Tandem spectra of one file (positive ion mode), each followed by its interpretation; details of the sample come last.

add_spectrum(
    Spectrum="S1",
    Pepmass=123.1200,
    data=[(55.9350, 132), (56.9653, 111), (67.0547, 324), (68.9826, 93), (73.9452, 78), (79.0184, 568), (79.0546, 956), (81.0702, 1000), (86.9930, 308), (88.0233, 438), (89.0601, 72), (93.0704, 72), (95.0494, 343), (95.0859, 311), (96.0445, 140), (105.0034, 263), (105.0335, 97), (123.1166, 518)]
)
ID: No annotation. Retention 197 s.

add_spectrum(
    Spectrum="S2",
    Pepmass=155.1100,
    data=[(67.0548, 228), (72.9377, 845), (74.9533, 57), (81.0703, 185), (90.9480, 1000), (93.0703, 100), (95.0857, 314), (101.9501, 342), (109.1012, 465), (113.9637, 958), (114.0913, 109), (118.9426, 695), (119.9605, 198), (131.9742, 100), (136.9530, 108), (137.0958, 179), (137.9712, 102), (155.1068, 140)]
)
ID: Not annotated. Retention 196 s.

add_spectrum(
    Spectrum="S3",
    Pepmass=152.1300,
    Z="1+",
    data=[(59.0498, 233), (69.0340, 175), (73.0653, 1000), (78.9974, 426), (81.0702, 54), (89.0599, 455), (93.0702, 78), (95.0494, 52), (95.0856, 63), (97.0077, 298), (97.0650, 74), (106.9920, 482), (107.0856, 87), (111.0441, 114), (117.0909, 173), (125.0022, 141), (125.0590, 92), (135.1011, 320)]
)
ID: Fragments with one fitting formula: 107.0856 C8H11+, 95.0856 C7H11+, 93.0702 C7H9+, 81.0702 C6H9+. Retention 198 s.

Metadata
The study covers: Bacteria, Fungi
Instrument: Q Exactive Plus
Material: building material coupon swab
Setting: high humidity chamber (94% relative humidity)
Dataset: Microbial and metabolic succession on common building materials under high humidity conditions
